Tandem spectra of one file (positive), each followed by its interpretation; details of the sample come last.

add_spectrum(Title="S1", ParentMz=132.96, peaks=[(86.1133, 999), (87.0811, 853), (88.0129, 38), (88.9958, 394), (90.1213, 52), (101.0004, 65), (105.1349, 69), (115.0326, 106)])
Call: Reads as inorganic or metal-containing ion. A better scan would help confirm this. Confidence 0.78. RT = 3.7 min

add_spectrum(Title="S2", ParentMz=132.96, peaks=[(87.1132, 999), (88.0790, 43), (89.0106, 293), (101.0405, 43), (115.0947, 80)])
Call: Reads as inorganic or metal-containing ion. A better scan would help confirm this. Confidence 0.78. RT = 3.8 min

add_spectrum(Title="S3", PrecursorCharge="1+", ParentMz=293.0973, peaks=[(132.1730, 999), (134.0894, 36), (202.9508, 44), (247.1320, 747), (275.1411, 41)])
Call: Reads as metal adduct ion. A better scan would help confirm this. Confidence 0.81. RT = 3.6 min

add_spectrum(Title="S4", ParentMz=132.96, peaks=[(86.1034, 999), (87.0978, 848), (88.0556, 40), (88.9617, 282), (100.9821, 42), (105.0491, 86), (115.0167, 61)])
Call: Reads as inorganic or metal-containing ion. A better scan would help confirm this. Confidence 0.78. RT = 3.7 min

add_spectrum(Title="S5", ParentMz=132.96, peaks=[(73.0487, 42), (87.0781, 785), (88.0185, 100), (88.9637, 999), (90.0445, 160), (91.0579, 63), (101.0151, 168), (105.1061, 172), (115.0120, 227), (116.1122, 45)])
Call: Reads as inorganic or metal-containing ion. A better scan would help confirm this. Confidence 0.78. RT = 3.6 min

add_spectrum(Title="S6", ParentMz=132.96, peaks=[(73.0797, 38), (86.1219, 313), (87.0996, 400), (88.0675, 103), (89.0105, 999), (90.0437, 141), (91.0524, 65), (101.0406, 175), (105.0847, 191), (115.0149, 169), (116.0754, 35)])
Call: Reads as inorganic or metal-containing ion. A better scan would help confirm this. Confidence 0.78. RT = 3.6 min

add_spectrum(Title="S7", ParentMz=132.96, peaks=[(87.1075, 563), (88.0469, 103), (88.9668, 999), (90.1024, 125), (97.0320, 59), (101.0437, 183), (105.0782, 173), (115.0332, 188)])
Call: Reads as inorganic or metal-containing ion. A better scan would help confirm this. Confidence 0.78. RT = 3.6 min

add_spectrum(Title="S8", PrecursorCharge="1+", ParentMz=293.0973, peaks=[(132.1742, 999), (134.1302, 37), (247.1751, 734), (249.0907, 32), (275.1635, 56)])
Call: Reads as metal adduct ion. A better scan would help confirm this. Confidence 0.80. RT = 3.7 min

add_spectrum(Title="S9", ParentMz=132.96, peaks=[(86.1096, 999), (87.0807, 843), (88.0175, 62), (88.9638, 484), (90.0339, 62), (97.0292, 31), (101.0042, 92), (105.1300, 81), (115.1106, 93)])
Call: Reads as inorganic or metal-containing ion. A better scan would help confirm this. Confidence 0.78. RT = 3.7 min

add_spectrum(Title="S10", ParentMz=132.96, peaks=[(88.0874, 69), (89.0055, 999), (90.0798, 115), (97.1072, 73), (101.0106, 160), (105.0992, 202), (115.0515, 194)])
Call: Reads as inorganic or metal-containing ion. A better scan would help confirm this. Confidence 0.78. RT = 3.6 min

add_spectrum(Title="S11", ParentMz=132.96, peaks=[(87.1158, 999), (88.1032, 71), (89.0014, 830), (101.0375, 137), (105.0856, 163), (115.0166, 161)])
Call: Reads as inorganic or metal-containing ion. A better scan would help confirm this. Confidence 0.78. RT = 3.6 min

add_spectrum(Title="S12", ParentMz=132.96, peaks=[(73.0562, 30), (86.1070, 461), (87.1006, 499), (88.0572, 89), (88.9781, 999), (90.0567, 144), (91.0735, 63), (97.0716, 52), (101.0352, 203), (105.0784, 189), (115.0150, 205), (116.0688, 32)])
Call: Reads as inorganic or metal-containing ion. A better scan would help confirm this. Confidence 0.78. RT = 3.6 min

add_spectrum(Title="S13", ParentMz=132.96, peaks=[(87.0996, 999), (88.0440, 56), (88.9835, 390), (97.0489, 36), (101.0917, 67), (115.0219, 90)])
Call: Reads as inorganic or metal-containing ion. A better scan would help confirm this. Confidence 0.78. RT = 3.7 min

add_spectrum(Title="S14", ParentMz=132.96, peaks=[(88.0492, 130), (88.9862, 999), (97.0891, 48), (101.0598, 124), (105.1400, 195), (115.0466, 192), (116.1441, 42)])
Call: Reads as inorganic or metal-containing ion. A better scan would help confirm this. Confidence 0.78. RT = 3.7 min

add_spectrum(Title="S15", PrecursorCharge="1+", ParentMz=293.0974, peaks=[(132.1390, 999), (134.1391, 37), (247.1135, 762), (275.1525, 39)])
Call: Reads as metal adduct ion. A better scan would help confirm this. Confidence 0.81. RT = 3.7 min

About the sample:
Organism: Homo sapiens
Mass spectrometer: LTQ Orbitrap Velos (Thermo Scientific)
Sample: material: maternal plasma
Study: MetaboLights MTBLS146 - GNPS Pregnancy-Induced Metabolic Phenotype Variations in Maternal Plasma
